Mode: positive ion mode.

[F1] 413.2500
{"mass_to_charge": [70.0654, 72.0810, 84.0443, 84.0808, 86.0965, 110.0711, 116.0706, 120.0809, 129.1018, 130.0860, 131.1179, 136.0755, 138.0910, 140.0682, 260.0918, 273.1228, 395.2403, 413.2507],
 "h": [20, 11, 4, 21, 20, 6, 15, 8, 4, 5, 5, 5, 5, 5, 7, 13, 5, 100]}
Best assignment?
Mass differences fit H2O to 395.2403. Fragments with one fitting formula: 86.0965 C5H12N+, 84.0808 C5H10N+, 70.0654 C4H8N+. Retention time: 2.5 min.

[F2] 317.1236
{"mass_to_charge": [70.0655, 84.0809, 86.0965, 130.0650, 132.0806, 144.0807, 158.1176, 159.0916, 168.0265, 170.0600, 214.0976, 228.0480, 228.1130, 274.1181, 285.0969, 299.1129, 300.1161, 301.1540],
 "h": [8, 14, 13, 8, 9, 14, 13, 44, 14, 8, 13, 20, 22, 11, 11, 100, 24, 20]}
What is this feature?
C15H17N4O4+; most likely C15H16N4O4 as [M+H]+. No structure assigned. A better scan would help confirm this. Confidence 0.77. Retention time: 2.5 min.

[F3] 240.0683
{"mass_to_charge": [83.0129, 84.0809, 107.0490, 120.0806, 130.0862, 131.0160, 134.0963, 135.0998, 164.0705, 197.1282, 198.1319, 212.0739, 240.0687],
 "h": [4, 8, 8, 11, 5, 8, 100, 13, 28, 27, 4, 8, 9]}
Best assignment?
Tentative composition C11H14NO3S+. Confidence 0.79. Retention time: 2.5 min.
Structure candidates for C11H13NO3S [M+H]+, most likely first: CSCCC1C(=O)OCc2ccc(C=O)n21 (0.06) | 2-(N-formylanilino)-3-methylsulfanylpropanoic acid, CSCC(C(=O)O)N(C=O)c1ccccc1 (0.06) | other (0.88)

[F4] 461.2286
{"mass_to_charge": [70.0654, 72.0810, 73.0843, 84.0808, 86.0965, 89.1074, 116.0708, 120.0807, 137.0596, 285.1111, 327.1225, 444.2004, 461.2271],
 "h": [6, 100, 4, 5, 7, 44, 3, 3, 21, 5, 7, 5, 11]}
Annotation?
Tentative composition C24H33N2O7+. This ion alone may not settle the call. Confidence 0.59. Retention time: 2.5 min.

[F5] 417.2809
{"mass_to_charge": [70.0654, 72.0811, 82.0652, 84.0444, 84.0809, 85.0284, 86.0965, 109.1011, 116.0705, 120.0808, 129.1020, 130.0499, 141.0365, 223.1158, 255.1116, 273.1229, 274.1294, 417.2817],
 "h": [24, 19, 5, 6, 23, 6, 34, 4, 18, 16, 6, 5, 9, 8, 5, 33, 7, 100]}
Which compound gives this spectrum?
Fragments with one fitting formula: 86.0965 C5H12N+, 84.0809 C5H10N+, 70.0654 C4H8N+. Retention time: 2.4 min.

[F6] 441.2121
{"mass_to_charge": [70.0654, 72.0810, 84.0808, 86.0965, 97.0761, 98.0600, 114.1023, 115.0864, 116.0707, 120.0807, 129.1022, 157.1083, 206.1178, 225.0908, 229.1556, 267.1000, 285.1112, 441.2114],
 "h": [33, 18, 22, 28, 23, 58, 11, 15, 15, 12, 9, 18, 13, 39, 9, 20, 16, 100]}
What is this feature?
C23H29N4O5+; most likely C23H28N4O5 as [M+H]+. No structure assigned. Confidence 0.75. Retention time: 2.5 min.
Structure candidates for C23H28N4O5 [M+H]+, most likely first: N=C(N)NCCCCNC(=O)C1c2cc(CCC(=O)O)ccc2OC1c1ccc(O)cc1 (in silico) (0.13) | N=C(N)NCCCCNC(=O)C1C(c2ccc(O)cc2)C(C(=O)O)C1c1ccc(O)cc1 (in silico) (0.03) | other (0.84)

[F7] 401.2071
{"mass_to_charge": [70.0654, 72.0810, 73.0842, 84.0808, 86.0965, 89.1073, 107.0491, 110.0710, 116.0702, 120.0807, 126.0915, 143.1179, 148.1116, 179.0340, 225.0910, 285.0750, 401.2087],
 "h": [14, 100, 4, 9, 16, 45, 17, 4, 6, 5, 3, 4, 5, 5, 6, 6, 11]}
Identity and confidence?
Tentative composition C22H29N2O5+. May be an in-source fragment. Confidence 0.87. Retention time: 2.4 min.

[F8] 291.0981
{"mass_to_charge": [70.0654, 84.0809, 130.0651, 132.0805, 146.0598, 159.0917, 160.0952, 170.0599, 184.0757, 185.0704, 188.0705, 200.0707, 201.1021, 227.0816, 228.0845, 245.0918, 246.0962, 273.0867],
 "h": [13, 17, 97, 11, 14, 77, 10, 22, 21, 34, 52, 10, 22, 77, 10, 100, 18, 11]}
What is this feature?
Tentatively Malonyltryptophan, O=C(O)CC(=O)NC(Cc1c[nH]c2ccccc12)C(=O)O (C14H14N2O5, [M+H]+). Confidence 0.59. Retention time: 2.4 min.
Structure candidates for C14H14N2O5 [M+H]+, most likely first: Malonyltryptophan, O=C(O)CC(=O)NC(Cc1c[nH]c2ccccc12)C(=O)O (0.59) | other (0.41)

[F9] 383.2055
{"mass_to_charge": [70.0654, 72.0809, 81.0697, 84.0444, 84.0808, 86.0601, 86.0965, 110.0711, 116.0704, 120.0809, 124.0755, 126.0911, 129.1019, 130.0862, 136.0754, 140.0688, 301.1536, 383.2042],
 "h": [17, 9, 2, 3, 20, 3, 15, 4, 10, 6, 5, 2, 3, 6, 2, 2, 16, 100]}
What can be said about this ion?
Fragments with one fitting formula: 86.0965 C5H12N+, 84.0808 C5H10N+, 70.0654 C4H8N+. Retention time: 2.5 min.

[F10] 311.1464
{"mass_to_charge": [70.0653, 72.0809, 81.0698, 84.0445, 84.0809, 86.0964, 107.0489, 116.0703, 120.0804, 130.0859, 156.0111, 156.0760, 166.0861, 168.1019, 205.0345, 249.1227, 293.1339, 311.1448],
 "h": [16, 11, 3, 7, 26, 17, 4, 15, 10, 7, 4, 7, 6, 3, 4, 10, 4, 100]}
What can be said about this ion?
Formula candidates: C12H19N6O4+, score 0.55. If right, neutral C12H18N6O4, [M+H]+. Fragments with one fitting formula: 86.0964 C5H12N+, 84.0809 C5H10N+, 70.0653 C4H8N+. Retention time: 2.5 min.

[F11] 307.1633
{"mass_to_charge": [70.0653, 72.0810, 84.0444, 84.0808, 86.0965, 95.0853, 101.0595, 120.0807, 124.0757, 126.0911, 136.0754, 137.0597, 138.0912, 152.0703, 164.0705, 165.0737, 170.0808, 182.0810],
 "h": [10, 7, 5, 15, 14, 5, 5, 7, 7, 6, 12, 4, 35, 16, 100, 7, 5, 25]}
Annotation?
Tentative composition C16H23N2O4+. Confidence 0.72. Retention time: 2.5 min.

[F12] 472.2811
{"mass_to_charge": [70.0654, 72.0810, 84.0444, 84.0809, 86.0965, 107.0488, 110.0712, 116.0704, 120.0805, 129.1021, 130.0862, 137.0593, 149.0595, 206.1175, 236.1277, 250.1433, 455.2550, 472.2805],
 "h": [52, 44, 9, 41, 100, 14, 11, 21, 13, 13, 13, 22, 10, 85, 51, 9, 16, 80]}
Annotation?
Formula candidates: C26H38N3O5+, score 0.48; C23H42N3O5S+, score 0.15. Mass differences fit NH3 to 455.2550. Fragments with one fitting formula: 86.0965 C5H12N+, 72.0810 C4H10N+, 70.0654 C4H8N+. Retention time: 2.4 min.

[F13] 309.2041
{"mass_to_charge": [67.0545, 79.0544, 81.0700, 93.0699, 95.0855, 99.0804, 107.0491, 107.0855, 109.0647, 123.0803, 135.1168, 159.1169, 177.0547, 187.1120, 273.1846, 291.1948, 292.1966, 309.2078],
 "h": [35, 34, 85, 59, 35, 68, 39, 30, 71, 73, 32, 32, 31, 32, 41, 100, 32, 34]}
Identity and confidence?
Mass differences fit H2O to 291.1948. Fragments with one fitting formula: 93.0699 C7H9+, 81.0700 C6H9+, 67.0545 C5H7+. Retention time: 2.5 min.

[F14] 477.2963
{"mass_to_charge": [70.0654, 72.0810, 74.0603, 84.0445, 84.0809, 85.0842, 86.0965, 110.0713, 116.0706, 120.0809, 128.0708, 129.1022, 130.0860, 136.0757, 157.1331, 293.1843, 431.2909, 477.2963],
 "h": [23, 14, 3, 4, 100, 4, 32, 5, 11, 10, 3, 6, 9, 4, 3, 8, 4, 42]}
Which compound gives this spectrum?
Formula candidates: C26H41N2O6+, score 0.80. If right, neutral C26H40N2O6, [M+H]+. Fragments with one fitting formula: 86.0965 C5H12N+, 84.0809 C5H10N+, 70.0654 C4H8N+. Retention time: 2.4 min.

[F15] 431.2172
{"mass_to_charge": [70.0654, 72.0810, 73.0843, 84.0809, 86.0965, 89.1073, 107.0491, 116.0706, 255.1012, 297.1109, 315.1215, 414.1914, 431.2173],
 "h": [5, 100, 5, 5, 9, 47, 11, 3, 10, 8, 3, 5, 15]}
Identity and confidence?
C23H31N2O6+; most likely C23H30N2O6 as [M+H]+. No structure assigned. Class: Stilbenes. Confidence 0.87. Retention time: 2.5 min.

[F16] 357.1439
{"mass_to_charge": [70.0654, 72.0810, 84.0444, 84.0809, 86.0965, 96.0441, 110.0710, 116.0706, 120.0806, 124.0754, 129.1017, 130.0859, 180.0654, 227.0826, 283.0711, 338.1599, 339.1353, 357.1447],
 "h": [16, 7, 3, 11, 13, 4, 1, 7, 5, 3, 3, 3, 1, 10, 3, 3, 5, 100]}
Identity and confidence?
Formula candidates: C19H21N2O5+, score 0.90. If right, neutral C19H20N2O5, [M+H]+. Fragments with one fitting formula: 86.0965 C5H12N+, 84.0809 C5H10N+, 70.0654 C4H8N+. Retention time: 2.5 min.

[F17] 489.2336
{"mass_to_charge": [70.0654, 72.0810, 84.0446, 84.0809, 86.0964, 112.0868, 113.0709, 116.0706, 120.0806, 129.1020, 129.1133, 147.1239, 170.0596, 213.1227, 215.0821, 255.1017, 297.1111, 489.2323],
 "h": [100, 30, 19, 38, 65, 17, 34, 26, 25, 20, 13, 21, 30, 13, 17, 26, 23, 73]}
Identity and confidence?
Formula candidates: C24H33N4O7+, score 0.25. Fragments with one fitting formula: 86.0964 C5H12N+, 84.0809 C5H10N+, 70.0654 C4H8N+. Retention time: 2.4 min.

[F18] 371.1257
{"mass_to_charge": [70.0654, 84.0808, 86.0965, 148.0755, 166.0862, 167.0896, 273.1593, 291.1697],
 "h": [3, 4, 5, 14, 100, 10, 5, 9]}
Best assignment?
Formula candidates: C16H23N2O6S+, score 0.25. Fragments with one fitting formula: 86.0965 C5H12N+. Retention time: 2.5 min.

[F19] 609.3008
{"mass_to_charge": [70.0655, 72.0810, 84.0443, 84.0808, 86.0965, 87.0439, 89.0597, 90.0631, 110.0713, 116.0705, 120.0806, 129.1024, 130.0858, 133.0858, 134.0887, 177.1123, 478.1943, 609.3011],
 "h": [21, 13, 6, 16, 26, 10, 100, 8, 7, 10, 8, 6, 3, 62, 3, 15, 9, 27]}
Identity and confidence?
Fragments with one fitting formula: 89.0597 C4H9O2+, 86.0965 C5H12N+, 70.0655 C4H8N+. Retention time: 2.5 min.

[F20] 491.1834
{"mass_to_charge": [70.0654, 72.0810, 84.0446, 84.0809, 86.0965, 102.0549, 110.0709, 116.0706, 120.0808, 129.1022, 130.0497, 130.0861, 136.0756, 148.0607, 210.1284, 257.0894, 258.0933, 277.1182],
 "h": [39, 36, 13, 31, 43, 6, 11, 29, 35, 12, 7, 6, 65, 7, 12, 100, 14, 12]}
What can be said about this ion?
Formula candidates: C18H32N2NaO12+, score 0.18. Fragments with one fitting formula: 86.0965 C5H12N+, 72.0810 C4H10N+, 70.0654 C4H8N+. Retention time: 2.4 min.

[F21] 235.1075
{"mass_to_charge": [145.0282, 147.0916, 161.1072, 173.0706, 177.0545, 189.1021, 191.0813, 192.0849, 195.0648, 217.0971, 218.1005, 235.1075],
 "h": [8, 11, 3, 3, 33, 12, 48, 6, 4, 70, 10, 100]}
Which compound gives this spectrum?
Tentatively 4-(2-hydroxyethyl)-6,7-dimethyl-1H-quinoxaline-2,3-dione, Cc1cc2[nH]c(=O)c(=O)n(CCO)c2cc1C (C12H14N2O3, [M+H]+). Confidence 0.60. Retention time: 2.4 min.
Structure candidates for C12H14N2O3 [M+H]+, most likely first: 4-(2-hydroxyethyl)-6,7-dimethyl-1H-quinoxaline-2,3-dione, Cc1cc2[nH]c(=O)c(=O)n(CCO)c2cc1C (0.60) | 6-methyl-4-morpholin-4-yl-1H-furo[3,4-c]pyridin-3-one, Cc1cc2c(c(N3CCOCC3)n1)C(=O)OC2 (0.06) | other (0.34)

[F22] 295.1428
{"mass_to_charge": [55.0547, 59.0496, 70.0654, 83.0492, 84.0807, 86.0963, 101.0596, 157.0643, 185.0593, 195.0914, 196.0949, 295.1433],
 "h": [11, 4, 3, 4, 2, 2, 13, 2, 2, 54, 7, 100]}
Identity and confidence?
Tentatively 5-(2-phenylbenzimidazol-1-yl)pentanoic acid, O=C(O)CCCCn1c(-c2ccccc2)nc2ccccc21 (C18H18N2O2, [M+H]+). Confidence 0.61. Retention time: 2.5 min.
Structure candidates for C18H18N2O2 [M+H]+, most likely first: 5-(2-phenylbenzimidazol-1-yl)pentanoic acid, O=C(O)CCCCn1c(-c2ccccc2)nc2ccccc21 (0.61) | 5-(acridin-9-ylamino)pentanoic acid, O=C(O)CCCCNc1c2ccccc2nc2ccccc12 (0.03) | other (0.36)

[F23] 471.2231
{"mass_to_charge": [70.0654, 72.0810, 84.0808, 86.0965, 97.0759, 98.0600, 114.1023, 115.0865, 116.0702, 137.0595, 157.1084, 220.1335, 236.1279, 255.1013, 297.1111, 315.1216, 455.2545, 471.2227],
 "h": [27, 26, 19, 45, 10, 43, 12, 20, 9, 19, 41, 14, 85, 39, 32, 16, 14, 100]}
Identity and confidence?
Formula candidates: C24H31N4O6+, score 0.08. Fragments with one fitting formula: 86.0965 C5H12N+, 72.0810 C4H10N+, 70.0654 C4H8N+. Retention time: 2.5 min.

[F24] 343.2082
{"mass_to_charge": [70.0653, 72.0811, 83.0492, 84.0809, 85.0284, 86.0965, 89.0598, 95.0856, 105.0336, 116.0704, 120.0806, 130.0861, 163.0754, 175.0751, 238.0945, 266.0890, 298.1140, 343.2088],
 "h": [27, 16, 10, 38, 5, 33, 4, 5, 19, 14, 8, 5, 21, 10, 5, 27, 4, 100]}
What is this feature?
Tentative composition C13H31N2O8+. This spectrum alone may not be enough to confirm it. Confidence 0.55. Retention time: 2.5 min.
Structure candidates for C13H27NO8 [M+NH4]+, most likely first: NC(=O)OCCOCCOCCOCCOCCOCCO (0.32) | other (0.68)

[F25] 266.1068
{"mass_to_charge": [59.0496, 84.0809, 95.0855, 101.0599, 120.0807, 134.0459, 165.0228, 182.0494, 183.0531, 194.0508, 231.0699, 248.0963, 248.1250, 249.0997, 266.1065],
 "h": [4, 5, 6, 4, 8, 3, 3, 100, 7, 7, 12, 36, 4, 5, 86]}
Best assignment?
[M+H]+ of C11H15N5OS, probably CSc1nc(NCC=C(C)CO)c2[nH]cnc2n1. Confidence 0.77. Retention time: 2.5 min.
Structure candidates for C11H15N5OS [M+H]+, most likely first: CSc1nc(NCC=C(C)CO)c2[nH]cnc2n1 (0.77) | other (0.23)

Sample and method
Source: Mus musculus
Mass spectrometer: Q Exactive
Sample: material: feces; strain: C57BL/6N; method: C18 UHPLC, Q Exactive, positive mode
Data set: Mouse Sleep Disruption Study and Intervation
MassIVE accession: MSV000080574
